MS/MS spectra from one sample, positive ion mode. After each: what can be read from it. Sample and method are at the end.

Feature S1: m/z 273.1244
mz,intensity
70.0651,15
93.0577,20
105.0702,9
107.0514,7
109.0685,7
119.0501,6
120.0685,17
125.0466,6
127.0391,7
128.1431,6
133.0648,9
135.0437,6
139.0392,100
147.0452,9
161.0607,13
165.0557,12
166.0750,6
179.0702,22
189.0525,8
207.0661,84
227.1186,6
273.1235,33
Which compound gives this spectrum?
By mass alone: 139.0392 C7H7O3+, 105.0702 C8H9+, 70.0651 C4H8N+. Retention 2.6 min.

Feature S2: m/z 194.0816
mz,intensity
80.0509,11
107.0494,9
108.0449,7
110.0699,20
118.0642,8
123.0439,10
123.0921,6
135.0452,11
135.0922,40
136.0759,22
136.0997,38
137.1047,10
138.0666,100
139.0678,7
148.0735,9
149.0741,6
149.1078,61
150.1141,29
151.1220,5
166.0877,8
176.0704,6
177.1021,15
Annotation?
Best ion formula, uncertain: C10H12NO3+. Some main peaks are unassigned, so the spectrum may be mixed. Retention 2.8 min.

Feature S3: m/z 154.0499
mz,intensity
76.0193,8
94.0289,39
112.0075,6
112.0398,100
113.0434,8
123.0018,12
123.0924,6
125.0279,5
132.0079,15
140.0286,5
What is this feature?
Best ion formula, uncertain: C7H8NO3+. The call may need more than this one scan. Retention 2.1 min.
Assigned peaks: 94.0289 = C5H4NO+ (loss of C2H4O2); 112.0398 = C5H6NO2+ (loss of C2H2O)

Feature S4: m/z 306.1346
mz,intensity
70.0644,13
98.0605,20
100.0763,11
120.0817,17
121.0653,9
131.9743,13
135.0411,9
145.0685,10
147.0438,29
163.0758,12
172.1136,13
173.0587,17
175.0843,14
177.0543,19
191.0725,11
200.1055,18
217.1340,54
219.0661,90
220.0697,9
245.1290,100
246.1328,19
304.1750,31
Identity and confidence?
Best ion formula, uncertain: C16H20NO5+. Retention 1.8 min.
Chance of each structure for C16H19NO5 [M+H]+: 0.15 CCOC(=O)c1c(CN2CCOCC2)oc2ccc(O)cc12; 0.85 something else
Assigned peaks: 70.0644 = C4H8N+; 98.0605 = C5H8NO+; 100.0763 = C5H10NO+; 120.0817 = C8H10N+ (loss of C8H10O5); 121.0653 = C8H9O+ (loss of C8H11NO4); 147.0438 = C9H7O2+ (loss of C7H13NO3); 163.0758 = C10H11O2+ (loss of C6H9NO3); 177.0543 = C10H9O3+ (loss of C6H11NO2); 191.0725 = C14H9N+•; 219.0661 = C12H11O4+ (loss of C4H9NO)

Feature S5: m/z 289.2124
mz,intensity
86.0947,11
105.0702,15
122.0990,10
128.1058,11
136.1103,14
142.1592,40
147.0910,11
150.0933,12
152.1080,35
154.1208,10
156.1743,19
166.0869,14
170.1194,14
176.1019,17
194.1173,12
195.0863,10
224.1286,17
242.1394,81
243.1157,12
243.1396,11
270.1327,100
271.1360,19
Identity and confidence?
By mass alone: 156.1743 C10H22N+, 142.1592 C9H20N+. Retention 2.7 min.

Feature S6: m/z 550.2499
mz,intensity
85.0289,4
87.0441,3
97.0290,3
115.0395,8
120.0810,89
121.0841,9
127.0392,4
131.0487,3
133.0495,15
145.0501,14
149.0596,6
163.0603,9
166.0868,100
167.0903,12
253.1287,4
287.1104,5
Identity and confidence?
By mass alone: 120.0810 C8H10N+, 115.0395 C5H7O3+. Often a marker: 120.0810 (phenylalanine immonium); isomers are possible. Retention 0.7 min.

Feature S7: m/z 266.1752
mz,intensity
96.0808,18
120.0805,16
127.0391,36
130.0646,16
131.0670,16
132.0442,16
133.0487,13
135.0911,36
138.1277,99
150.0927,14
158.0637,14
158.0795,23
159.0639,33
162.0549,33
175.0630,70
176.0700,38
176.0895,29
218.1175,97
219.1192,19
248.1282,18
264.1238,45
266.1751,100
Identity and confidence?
The ion is C15H24NO3+. Retention 2.8 min.

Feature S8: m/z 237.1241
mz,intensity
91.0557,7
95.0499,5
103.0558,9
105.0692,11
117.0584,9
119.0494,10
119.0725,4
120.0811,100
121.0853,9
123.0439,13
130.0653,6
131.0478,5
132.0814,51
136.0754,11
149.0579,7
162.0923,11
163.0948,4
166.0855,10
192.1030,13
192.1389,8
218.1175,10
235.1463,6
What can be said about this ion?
Likely formula C12H16N2O3 ([M+H]+, ion C12H17N2O3+). Class: Carboxylic acids and derivatives. Retention 1.2 min.
Assigned peaks: 95.0499 = C6H7O+ (loss of C6H10N2O2); 105.0692 = C8H9+ (loss of C4H8N2O3); 119.0494 = C8H7O+ (loss of C4H10N2O2); 120.0811 = C8H10N+ (loss of C4H7NO3); 123.0439 = C7H7O2+ (loss of C5H10N2O); 130.0653 = C9H8N+ (loss of C3H9NO3); 132.0814 = C9H10N+ (loss of C3H7NO3); 136.0754 = C8H10NO+ (loss of C4H7NO2); 162.0923 = C10H12NO+ (loss of C2H5NO2); 166.0855 = C9H12NO2+ (loss of C3H5NO); 192.1030 = C11H14NO2+ (loss of CH3NO)

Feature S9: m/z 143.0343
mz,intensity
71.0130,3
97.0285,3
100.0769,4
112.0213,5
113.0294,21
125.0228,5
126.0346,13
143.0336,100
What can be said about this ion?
Mass differences fit H2O to 125.0228, CH2O2 to 97.0285. By mass alone: 97.0285 C5H5O2+, 71.0130 C3H3O2+. Retention 1.0 min.

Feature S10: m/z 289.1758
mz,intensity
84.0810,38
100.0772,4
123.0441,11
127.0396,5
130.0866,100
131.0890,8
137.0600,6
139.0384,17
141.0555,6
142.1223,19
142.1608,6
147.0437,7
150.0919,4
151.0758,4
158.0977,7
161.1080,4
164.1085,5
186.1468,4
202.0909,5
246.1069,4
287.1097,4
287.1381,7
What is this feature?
Best ion formula, uncertain: C13H25N2O5+. Retention 2.6 min.
Chance of each structure for C13H24N2O5 [M+H]+: 0.12 7-[[(1S)-5-amino-1-carboxypentyl]amino]-7-oxoheptanoic acid, NCCCCC(NC(=O)CCCCCC(=O)O)C(=O)O (in silico); 0.88 something else
Assigned peaks: 84.0810 = C5H10N+; 123.0441 = C7H7O2+ (loss of C6H18N2O3); 127.0396 = C6H7O3+ (loss of C7H18N2O2); 130.0866 = C6H12NO2+ (loss of C7H13NO3); 137.0600 = C8H9O2+ (loss of C5H16N2O3); 139.0384 = C7H7O3+ (loss of C6H18N2O2); 141.0555 = C7H9O3+ (loss of C6H16N2O2); 142.1223 = C8H16NO+ (loss of C5H9NO4); 147.0437 = C9H7O2+ (loss of C4H18N2O3); 161.1080 = C10H13N2+ (loss of C3H12O5)

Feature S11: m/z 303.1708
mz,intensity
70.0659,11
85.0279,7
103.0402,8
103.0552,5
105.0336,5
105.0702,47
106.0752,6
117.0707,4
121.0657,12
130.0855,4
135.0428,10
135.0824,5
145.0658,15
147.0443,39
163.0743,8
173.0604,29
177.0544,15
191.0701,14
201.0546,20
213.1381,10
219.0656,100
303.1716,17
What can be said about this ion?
By mass alone: 121.0657 C8H9O+, 105.0702 C8H9+, 85.0279 C4H5O2+, 70.0659 C4H8N+. Retention 1.6 min.

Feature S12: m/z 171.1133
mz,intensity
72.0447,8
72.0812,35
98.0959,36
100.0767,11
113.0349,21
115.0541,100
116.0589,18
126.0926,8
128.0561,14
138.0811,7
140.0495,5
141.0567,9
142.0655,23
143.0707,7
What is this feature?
Best ion formula, uncertain: C8H15N2O2+. Retention 1.1 min.

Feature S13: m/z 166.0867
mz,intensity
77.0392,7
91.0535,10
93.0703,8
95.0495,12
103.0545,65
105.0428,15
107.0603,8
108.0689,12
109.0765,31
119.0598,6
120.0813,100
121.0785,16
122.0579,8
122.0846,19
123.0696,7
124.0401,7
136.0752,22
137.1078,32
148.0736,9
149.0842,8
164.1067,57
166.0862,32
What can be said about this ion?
Tentatively Phenylalanine, NC(Cc1ccccc1)C(=O)O (C9H11NO2, [M+H]+). Retention 0.8 min.
Chance of each structure for C9H11NO2 [M+H]+: 0.58 Phenylalanine, NC(Cc1ccccc1)C(=O)O; 0.42 something else
Assigned peaks: 77.0392 = C6H5+ (loss of C3H7NO2); 91.0535 = C7H7+ (loss of C2H5NO2); 93.0703 = C7H9+ (loss of C2H3NO2); 95.0495 = C6H7O+ (loss of C3H5NO); 103.0545 = C8H7+ (loss of CH5NO2); 120.0813 = C8H10N+ (loss of CH2O2); 124.0401 = C6H6NO2+ (loss of C3H6); 136.0752 = C8H10NO+ (loss of CH2O); 166.0862 = C9H12NO2+ (precursor)

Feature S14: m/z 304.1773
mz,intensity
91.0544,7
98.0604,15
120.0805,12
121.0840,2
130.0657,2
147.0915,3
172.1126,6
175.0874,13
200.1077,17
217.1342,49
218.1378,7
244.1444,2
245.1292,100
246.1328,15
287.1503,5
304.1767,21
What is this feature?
[M+H]+ of C15H21N5O2; a weak lead is N=C(N)NCCCC1NC(=O)C(Cc2ccccc2)NC1=O or something close to it. Retention 1.1 min.
Chance of each structure for C15H21N5O2 [M+H]+: 0.61 N=C(N)NCCCC1NC(=O)C(Cc2ccccc2)NC1=O; 0.39 something else
Assigned peaks: 91.0544 = C7H7+; 98.0604 = C5H8NO+; 120.0805 = C8H10N+ (loss of C7H12N4O2); 172.1126 = C12H14N+ (loss of C3H8N4O2); 175.0874 = C10H11N2O+ (loss of C5H11N3O); 200.1077 = C13H14NO+ (loss of C2H8N4O); 217.1342 = C13H17N2O+ (loss of C2H5N3O); 245.1292 = C14H17N2O2+ (loss of CH5N3); 287.1503 = C15H19N4O2+ (loss of NH3); 304.1767 = C15H22N5O2+ (precursor)

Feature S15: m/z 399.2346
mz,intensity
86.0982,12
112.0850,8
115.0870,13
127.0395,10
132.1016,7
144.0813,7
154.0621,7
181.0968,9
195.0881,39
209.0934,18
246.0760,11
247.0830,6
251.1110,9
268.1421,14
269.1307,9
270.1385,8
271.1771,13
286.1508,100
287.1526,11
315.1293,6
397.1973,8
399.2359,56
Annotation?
By mass alone: 144.0813 C10H10N+, 127.0395 C6H7O3+, 115.0870 C5H11N2O+. Retention 2.7 min.

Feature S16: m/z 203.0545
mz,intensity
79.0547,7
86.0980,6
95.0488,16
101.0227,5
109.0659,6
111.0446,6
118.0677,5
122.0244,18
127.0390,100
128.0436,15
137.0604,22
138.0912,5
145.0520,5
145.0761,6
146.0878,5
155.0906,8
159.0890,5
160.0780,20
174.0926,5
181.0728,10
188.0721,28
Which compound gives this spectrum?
Best ion formula, uncertain: C8H11O6+. A better scan would help confirm this. Retention 0.9 min.
Chance of each structure for C8H10O6 [M+H]+: 0.19 Ethyl aconitate, CCOC(=O)C=C(CC(=O)O)C(=O)O; 0.12 3-ethoxycarbonylpent-2-enedioic acid, CCOC(=O)C(=CC(=O)O)CC(=O)O; 0.03 2-(3-ethoxy-3-oxopropylidene)propanedioic acid, CCOC(=O)CC=C(C(=O)O)C(=O)O; 0.66 something else
Assigned peaks: 79.0547 = C6H7+ (loss of C2H4O6); 95.0488 = C6H7O+ (loss of C2H4O5); 101.0227 = C4H5O3+ (loss of C4H6O3); 111.0446 = C6H7O2+ (loss of C2H4O4); 127.0390 = C6H7O3+ (loss of C2H4O3)

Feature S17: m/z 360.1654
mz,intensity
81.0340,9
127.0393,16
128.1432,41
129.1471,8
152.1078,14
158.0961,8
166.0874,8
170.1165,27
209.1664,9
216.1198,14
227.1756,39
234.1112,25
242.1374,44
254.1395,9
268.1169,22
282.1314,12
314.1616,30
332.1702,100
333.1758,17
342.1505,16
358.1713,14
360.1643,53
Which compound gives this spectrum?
Best ion formula, uncertain: C16H26NO8+. Retention 2.6 min.
Assigned peaks: 81.0340 = C5H5O+; 127.0393 = C6H7O3+; 128.1432 = C8H18N+; 152.1078 = C9H14NO+; 158.0961 = C11H12N+; 166.0874 = C9H12NO2+ (loss of C7H14O6); 254.1395 = C13H20NO4+ (loss of C3H6O4); 268.1169 = C13H18NO5+ (loss of C3H8O3); 314.1616 = C15H24NO6+ (loss of CH2O2); 332.1702 = C15H26NO7+ (loss of CO); 360.1643 = C16H26NO8+ (precursor)

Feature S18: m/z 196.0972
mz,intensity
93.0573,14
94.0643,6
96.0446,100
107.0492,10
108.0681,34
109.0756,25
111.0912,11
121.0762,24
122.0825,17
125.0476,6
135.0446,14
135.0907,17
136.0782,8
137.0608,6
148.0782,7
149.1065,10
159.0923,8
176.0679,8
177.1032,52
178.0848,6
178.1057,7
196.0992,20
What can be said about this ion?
Likely formula C10H13NO3 ([M+H]+, ion C10H14NO3+). Retention 0.9 min.

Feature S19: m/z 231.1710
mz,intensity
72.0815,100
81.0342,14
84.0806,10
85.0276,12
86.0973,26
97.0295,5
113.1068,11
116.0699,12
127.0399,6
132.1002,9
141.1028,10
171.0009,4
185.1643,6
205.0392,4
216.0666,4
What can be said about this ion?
Likely formula C11H22N2O3 ([M+H]+, ion C11H23N2O3+). Retention 1.5 min.
Chance of each structure for C11H22N2O3 [M+H]+: 0.07 Valylleucine, CC(C)CC(NC(=O)C(N)C(C)C)C(=O)O; 0.07 ValylIsoleucine, CCC(C)C(NC(=O)C(N)C(C)C)C(=O)O; 0.86 something else
Assigned peaks: 72.0815 = C4H10N+ (loss of C7H13NO3); 81.0342 = C5H5O+ (loss of C6H18N2O2); 84.0806 = C5H10N+ (loss of C6H13NO3); 85.0276 = C4H5O2+ (loss of C7H18N2O); 86.0973 = C5H12N+ (loss of C6H11NO3); 97.0295 = C5H5O2+ (loss of C6H18N2O); 113.1068 = C6H13N2+ (loss of C5H10O3); 116.0699 = C5H10NO2+ (loss of C6H13NO); 127.0399 = C6H7O3+ (loss of C5H16N2); 141.1028 = C7H13N2O+ (loss of C4H10O2); 185.1643 = C10H21N2O+ (loss of CH2O2)

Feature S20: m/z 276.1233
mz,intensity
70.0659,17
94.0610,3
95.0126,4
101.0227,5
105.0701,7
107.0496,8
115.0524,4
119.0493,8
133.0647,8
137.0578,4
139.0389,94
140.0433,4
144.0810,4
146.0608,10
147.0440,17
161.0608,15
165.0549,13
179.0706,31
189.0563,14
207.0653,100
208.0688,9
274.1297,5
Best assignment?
Best ion formula, uncertain: C15H18NO4+. Retention 2.6 min.
Assigned peaks: 70.0659 = C4H8N+; 101.0227 = C4H5O3+ (loss of C11H13NO); 105.0701 = C8H9+ (loss of C7H9NO4); 107.0496 = C7H7O+ (loss of C8H11NO3); 119.0493 = C8H7O+ (loss of C7H11NO3); 133.0647 = C9H9O+ (loss of C6H9NO3); 139.0389 = C7H7O3+ (loss of C8H11NO); 144.0810 = C10H10N+ (loss of C5H8O4); 146.0608 = C9H8NO+ (loss of C6H10O3); 147.0440 = C9H7O2+ (loss of C6H11NO2); 161.0608 = C10H9O2+ (loss of C5H9NO2); 165.0549 = C9H9O3+ (loss of C6H9NO); 179.0706 = C10H11O3+ (loss of C5H7NO); 207.0653 = C11H11O4+ (loss of C4H7N)

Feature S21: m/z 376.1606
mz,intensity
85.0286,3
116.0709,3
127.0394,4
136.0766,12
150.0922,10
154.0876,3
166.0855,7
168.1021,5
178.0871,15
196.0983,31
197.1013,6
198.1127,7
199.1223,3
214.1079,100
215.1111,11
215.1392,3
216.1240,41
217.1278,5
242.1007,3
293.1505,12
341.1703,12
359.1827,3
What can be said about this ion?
Likely formula C16H25NO9 ([M+H]+, ion C16H26NO9+). Retention 1.0 min.
Assigned peaks: 136.0766 = C8H10NO+; 150.0922 = C9H12NO+; 166.0855 = C9H12NO2+; 168.1021 = C9H14NO2+; 178.0871 = C10H12NO2+ (loss of C6H14O7); 198.1127 = C10H16NO3+ (loss of C6H10O6); 214.1079 = C10H16NO4+ (loss of C6H10O5); 216.1240 = C10H18NO4+ (loss of C6H8O5)

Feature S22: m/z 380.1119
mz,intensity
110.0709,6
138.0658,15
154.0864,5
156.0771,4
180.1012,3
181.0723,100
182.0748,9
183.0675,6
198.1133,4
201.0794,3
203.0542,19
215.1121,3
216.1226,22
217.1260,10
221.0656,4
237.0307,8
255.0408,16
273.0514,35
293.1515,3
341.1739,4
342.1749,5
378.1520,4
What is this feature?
By mass alone: 138.0658 C6H8N3O+, 110.0709 C5H8N3+. Retention 0.9 min.

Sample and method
Source given for the study: food metagenome
MS platform: maXis
Preparation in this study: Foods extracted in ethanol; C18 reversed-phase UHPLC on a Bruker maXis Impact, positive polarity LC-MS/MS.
This injection: material: food; method: C18 RP-UHPLC, positive mode, maXis Impact; dose: 1x dilution; extract: ethanol
Data set: FOOD Project - Plate 1
Tags: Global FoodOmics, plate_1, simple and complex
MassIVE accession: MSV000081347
